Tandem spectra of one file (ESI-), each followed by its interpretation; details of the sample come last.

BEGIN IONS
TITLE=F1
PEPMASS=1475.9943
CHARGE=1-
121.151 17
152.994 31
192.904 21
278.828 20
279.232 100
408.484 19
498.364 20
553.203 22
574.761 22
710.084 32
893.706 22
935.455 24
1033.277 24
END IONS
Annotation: Best ion formula, uncertain: C83H145O17P2-. A better scan would help confirm this. Much of the strong signal is not assigned to this ion. Retention 14.5 min.

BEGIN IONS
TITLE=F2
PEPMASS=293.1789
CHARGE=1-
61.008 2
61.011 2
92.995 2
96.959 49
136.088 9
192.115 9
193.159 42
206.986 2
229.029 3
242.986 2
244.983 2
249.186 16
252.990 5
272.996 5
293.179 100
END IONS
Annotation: Likely formula C14H30O4S ([M-H]-, ion C14H29O4S-). Retention 14.1 min.

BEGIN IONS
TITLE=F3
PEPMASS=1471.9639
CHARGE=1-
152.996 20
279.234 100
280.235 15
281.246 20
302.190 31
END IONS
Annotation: Likely formula C81H144O17P2 ([M+Na-2H]-, ion C81H142NaO17P2-). Likely class: Glycerophospholipids. This ion alone may not settle the call. Confidence 0.72. Retention 14.2 min.
Peaks:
- 302.190 C19H26O3-•
- 281.246 C16H34NaO2-
- 279.234 C18H31O2-

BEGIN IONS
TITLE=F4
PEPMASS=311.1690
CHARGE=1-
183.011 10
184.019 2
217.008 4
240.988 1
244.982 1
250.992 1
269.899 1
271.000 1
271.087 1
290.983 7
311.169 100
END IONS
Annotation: Likely formula C17H28O3S ([M-H]-, ion C17H27O3S-). Retention 14.1 min.

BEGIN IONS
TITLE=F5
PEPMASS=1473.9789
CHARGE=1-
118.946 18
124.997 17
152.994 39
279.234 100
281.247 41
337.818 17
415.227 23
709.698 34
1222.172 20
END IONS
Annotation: Best ion formula, uncertain: C83H143O17P2-. Retention 14.1 min.

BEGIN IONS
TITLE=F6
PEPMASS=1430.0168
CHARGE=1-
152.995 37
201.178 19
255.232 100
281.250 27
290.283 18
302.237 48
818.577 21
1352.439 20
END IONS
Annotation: Best ion formula, uncertain: C79H147O17P2-. A better scan would help confirm this. Retention 14.6 min.

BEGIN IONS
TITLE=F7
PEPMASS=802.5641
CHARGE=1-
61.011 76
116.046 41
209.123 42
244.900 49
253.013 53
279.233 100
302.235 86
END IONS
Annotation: Tentatively the lipid PC 34:2 (C42H80NO8P, [M+HCOO]-). A better scan would help confirm this. Confidence 0.61. Retention 14.4 min.
Peaks:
- 302.235 C16H32NO4-
- 279.233 C18H31O2-
- 253.013 C7H10O8P-
- 209.123 C15H15N-•

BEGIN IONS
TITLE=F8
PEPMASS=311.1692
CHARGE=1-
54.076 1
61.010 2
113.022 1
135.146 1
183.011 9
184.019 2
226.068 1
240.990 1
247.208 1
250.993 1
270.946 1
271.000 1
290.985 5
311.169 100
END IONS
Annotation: Likely formula C17H28O3S ([M-H]-, ion C17H27O3S-). Retention 14.5 min.

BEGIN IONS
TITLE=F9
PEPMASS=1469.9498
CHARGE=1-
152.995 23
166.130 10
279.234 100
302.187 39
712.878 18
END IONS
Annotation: Tentatively the lipid CL 74:11 (C83H140O17P2, [M-H]-). Confidence 0.56. Retention 14.2 min.
Peaks:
- 279.234 C18H31O2-

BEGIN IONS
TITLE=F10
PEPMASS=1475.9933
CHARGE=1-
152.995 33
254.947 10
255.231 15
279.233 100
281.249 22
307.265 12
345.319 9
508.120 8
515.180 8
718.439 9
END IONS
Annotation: Best ion formula, uncertain: C83H145O17P2-. Retention 14.0 min.

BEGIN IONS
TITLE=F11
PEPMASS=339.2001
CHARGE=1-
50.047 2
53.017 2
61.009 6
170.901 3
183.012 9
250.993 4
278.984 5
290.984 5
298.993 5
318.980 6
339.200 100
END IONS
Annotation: Likely formula C19H32O3S ([M-H]-, ion C19H31O3S-). Retention 14.1 min.

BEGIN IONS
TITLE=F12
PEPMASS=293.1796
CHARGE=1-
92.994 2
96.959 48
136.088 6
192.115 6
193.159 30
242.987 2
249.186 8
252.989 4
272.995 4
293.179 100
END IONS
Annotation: Likely formula C14H30O4S ([M-H]-, ion C14H29O4S-). Retention 14.4 min.

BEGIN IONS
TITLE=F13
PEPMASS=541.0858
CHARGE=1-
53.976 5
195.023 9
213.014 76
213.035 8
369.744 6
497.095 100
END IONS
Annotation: Tentative formulas, best first: C30H16F3N2O3S- 0.20. Retention 14.1 min.

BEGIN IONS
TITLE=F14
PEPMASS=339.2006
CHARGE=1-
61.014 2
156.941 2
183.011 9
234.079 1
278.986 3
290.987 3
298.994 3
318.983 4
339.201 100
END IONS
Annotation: Likely formula C19H32O3S ([M-H]-, ion C19H31O3S-). Retention 14.5 min.

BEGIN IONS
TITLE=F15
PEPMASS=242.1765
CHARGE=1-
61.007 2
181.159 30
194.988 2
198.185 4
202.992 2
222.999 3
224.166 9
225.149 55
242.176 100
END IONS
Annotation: Best ion formula, uncertain: C13H24NO3-. This spectrum alone may not be enough to confirm it. Retention 14.4 min.

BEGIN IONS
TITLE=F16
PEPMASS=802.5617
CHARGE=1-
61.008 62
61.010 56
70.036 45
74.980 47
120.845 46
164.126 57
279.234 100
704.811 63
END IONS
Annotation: Tentatively the lipid PC 34:2 (C42H80NO8P, [M+HCOO]-). Much of the strong signal is not assigned to this ion. Retention 14.5 min.

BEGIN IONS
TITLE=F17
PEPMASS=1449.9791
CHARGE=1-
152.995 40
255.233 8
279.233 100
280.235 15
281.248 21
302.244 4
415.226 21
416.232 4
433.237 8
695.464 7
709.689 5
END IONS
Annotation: Likely formula C81H144O17P2 ([M-H]-, ion C81H143O17P2-). Likely class: Glycerophospholipids. A better scan would help confirm this. Confidence 0.72. Retention 14.0 min.
Peaks:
- 433.237 C21H38O7P-
- 415.226 C21H36O6P-
- 279.233 C18H31O2-
- 255.233 C16H31O2-

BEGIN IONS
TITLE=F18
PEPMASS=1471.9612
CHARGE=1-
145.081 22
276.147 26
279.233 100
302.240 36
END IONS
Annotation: Likely formula C81H144O17P2 ([M+Na-2H]-, ion C81H142NaO17P2-). Likely class: Glycerophospholipids. This ion alone may not settle the call. Confidence 0.72. Retention 14.3 min.
Peaks:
- 279.233 C18H31O2-

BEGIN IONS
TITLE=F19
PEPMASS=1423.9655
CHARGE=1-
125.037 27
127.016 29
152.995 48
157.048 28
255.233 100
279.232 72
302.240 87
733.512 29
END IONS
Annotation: Likely formula C79H142O17P2 ([M-H]-, ion C79H141O17P2-). Confidence 0.72. Retention 14.3 min.
Peaks:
- 255.233 C16H31O2-
- 127.016 C2H8O4P-

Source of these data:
Organism: Mus musculus
Acquired on: Thermo Q Exactive HF-X Orbitrap
Run details: genotype: wild type; method: reversed phase C18 lipidomics, positive/negative switching; extract: water/methanol/MTBE liquid-liquid partition; strain: C57BL/6J; material: liver; experimental factor(s): p53 +/+
Study: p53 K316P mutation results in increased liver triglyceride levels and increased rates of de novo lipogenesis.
